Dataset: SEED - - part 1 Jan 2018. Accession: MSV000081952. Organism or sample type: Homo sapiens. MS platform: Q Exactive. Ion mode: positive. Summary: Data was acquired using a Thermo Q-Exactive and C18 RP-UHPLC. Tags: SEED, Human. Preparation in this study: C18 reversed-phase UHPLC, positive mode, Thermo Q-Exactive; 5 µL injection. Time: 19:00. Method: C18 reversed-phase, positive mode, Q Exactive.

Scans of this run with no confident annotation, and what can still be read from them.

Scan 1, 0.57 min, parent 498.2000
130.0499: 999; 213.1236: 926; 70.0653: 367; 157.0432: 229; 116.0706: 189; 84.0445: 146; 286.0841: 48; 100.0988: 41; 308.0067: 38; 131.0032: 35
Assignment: Low-mass fragments fit 130.0499 C5H8NO3+, 116.0706 C5H10NO2+, 84.0445 C4H6NO+, 70.0653 C4H8N+. Commonly read as 70.0653 (proline immonium), though other structures fit.

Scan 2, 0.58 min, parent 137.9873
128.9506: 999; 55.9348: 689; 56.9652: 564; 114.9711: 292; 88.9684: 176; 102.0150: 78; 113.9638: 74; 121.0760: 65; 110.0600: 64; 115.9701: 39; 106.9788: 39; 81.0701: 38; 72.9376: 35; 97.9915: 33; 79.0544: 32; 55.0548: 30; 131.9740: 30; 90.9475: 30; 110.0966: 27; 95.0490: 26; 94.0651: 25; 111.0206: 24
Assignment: Reads as inorganic or metal-containing ion.

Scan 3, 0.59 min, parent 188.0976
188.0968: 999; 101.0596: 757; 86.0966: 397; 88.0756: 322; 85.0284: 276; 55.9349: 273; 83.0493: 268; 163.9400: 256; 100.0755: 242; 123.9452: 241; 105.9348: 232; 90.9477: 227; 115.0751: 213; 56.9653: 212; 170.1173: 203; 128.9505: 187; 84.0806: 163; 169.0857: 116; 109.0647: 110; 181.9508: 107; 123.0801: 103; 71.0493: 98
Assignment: No annotation.

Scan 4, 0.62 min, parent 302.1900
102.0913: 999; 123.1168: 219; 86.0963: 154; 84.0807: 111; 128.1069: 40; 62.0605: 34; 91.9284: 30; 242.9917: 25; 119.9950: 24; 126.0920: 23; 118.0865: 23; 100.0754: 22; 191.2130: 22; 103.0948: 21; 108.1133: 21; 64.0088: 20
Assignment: Candidate ion formulas, none certain: C14H28N3O2S+, score 0.68. Top candidate: [M+H]+ of C14H27N3O2S. Under C14H28N3O2S+: peaks explained: 123.1168 C9H15+, 102.0913 C5H12NO+, 86.0963 C5H12N+, 84.0807 C5H10N+.

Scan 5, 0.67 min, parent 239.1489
89.0597: 999 = C4H9O2+; 133.0859: 363 = C6H13O3+; 221.1286: 45; 177.1122: 37; 84.0809: 33; 87.0440: 21; 107.0701: 19; 59.0497: 18; 215.9718: 17; 171.9219: 17; 222.0761: 17; 151.0964: 16; 193.0507: 16; 179.0336: 16; 101.0598: 16; 221.0945: 16; 86.0965: 14; 215.9114: 13; 124.0389: 13; 163.0748: 12; 195.1223: 12; 211.9407: 12
Assignment: Likely pentaethylene glycol, OCCOCCOCCOCCOCCO or a close isomer (C10H22O6, [M+H]+).
Candidates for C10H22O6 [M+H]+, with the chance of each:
- pentaethylene glycol, OCCOCCOCCOCCOCCO: 41%
- not listed: 59%

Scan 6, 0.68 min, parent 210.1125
210.1123: 999 = C11H16NO3+ precursor; 149.0599: 652 = C9H9O2+ loss of C2H7NO; 186.9911: 524; 192.1020: 488 = C11H14NO2+ loss of H2O; 192.0656: 359; 111.0438: 291 = C6H7O2+ loss of C5H9NO; 148.1120: 288 = C10H14N+ loss of CH2O3; 110.0601: 287 = C6H8NO+; 191.1176: 285; 84.0809: 277 = C5H10N+; 105.0336: 275 = C7H5O+; 56.9652: 274; 205.0023: 262; 205.9276: 253; 186.9650: 152; 164.1068: 116 = C10H14NO+ loss of CH2O2; 86.0966: 111 = C5H12N+; 70.0652: 107 = C4H8N+; 89.0596: 107; 147.0438: 104 = C9H7O2+ loss of C2H9NO; 95.0490: 102 = C6H7O+; 187.9165: 101
Assignment: Ion C11H16NO3+, likely [M+H]+ of C11H15NO3; structure open.
Candidates, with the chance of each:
- Ethyl benzoylacetate, CCOC(=O)CC(=O)c1ccccc1 as [M+NH4]+: 10%
- N,N-bis(2-hydroxyethyl)benzamide, O=C(c1ccccc1)N(CCO)CCO as [M+H]+: 7%
- not listed: 83%

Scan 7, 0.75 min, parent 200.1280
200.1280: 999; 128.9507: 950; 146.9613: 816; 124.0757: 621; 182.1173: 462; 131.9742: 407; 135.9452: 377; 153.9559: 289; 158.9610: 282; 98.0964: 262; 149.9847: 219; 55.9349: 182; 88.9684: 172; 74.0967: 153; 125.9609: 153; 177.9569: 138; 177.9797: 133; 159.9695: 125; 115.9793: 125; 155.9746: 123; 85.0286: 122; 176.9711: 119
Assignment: Best ion formula, uncertain: C10H18NO3+. Possibly formed in the source. Some main peaks are unassigned, so the spectrum may be mixed.

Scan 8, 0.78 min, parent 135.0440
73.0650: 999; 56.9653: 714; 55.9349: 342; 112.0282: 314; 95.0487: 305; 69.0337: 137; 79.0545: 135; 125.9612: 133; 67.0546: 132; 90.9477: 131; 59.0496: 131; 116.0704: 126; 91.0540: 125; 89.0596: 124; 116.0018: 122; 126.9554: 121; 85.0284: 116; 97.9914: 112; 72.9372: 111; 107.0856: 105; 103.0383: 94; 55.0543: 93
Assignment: Best ion formula, uncertain: C8H7O2+. A better scan would help confirm this.

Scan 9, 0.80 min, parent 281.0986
136.0618: 999 = C5H6N5+; 162.0411: 697 = C6H4N5O+; 120.0654: 148 = C4H10NO3+; 281.0982: 143 = C10H13N6O4+ precursor; 84.0809: 44 = C5H10N+; 269.1580: 37; 122.9527: 33; 61.0489: 27
Assignment: Tentatively 3-hydroxy-2-(7H-purin-6-ylcarbamoylamino)butanoic acid, CC(O)C(NC(=O)Nc1ncnc2nc[nH]c12)C(=O)O (C10H12N6O4, [M+H]+).
Candidates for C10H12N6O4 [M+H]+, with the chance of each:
- 3-hydroxy-2-(7H-purin-6-ylcarbamoylamino)butanoic acid, CC(O)C(NC(=O)Nc1ncnc2nc[nH]c12)C(=O)O: 66%
- not listed: 34%

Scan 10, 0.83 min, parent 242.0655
137.0233: 999 = C7H5O3+; 106.0497: 230 = C3H8NO3+; 124.0392: 100 = C6H6NO2+; 86.0964: 81; 88.0393: 73 = C3H6NO2+; 138.0268: 47; 197.1292: 27; 89.0596: 23; 60.0447: 22; 172.9519: 18; 190.9625: 17; 101.0596: 16; 91.0639: 15; 137.0597: 15; 192.0671: 13; 209.1293: 13; 84.0810: 13; 193.9177: 11; 56.9365: 10; 69.0337: 10
Assignment: Tentatively N-(2,3-Dihydroxybenzoyl)-serine, O=C(NC(CO)C(=O)O)c1cccc(O)c1O (C10H11NO6, [M+H]+).
Candidates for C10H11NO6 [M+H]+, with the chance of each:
- N-(2,3-Dihydroxybenzoyl)-serine, O=C(NC(CO)C(=O)O)c1cccc(O)c1O: 51%
- 2-[(2,4-dihydroxybenzoyl)amino]-3-hydroxypropanoic acid, O=C(NC(CO)C(=O)O)c1ccc(O)cc1O: 14%
- 2-[(2,6-dihydroxybenzoyl)amino]-3-hydroxypropanoic acid, O=C(NC(CO)C(=O)O)c1c(O)cccc1O: 7%
- not listed: 28%

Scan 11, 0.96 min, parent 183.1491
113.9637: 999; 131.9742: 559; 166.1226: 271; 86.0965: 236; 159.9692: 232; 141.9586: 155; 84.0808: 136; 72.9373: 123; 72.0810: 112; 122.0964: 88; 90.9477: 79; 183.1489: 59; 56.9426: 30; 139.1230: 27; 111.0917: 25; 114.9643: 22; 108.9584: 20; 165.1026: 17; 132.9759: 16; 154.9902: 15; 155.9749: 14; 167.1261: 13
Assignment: Best ion formula, uncertain: C10H19N2O+. The call may need more than this one scan. Some main peaks are unassigned, so the spectrum may be mixed.

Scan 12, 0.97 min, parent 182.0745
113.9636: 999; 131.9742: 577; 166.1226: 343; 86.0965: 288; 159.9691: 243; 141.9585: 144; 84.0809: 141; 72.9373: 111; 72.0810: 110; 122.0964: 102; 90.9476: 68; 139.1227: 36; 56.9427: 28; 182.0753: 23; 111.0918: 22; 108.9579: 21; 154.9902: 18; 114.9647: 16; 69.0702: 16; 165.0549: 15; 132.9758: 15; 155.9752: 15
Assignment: Low-mass fragments fit 122.0964 C8H12N+.

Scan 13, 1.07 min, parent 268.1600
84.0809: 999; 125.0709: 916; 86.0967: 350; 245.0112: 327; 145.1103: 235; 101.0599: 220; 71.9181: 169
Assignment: Unknown.

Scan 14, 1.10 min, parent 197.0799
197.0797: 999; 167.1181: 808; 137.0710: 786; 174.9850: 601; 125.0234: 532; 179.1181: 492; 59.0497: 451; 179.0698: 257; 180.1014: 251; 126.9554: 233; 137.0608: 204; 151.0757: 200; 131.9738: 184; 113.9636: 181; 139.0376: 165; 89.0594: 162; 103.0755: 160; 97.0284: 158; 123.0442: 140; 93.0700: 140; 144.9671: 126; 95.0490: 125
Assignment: Neutral losses: H2O to 179.0698. Low-mass fragments fit 137.0710 C7H9N2O+, 125.0234 C6H5O3+, 123.0442 C7H7O2+, 103.0755 C5H11O2+, 97.0284 C5H5O2+, 93.0700 C7H9+, 89.0594 C4H9O2+, 59.0497 C3H7O+. Commonly read as 89.0594 (polyethylene glycol unit), though other structures fit.

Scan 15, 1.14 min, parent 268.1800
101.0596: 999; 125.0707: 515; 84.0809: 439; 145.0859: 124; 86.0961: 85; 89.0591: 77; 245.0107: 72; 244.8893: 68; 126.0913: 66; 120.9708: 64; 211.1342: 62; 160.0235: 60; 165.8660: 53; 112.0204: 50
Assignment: Low-mass fragments fit 89.0591 C4H9O2+, 86.0961 C5H12N+, 84.0809 C5H10N+. Commonly read as 84.0809 (lysine or pipecolate immonium), though other structures fit.
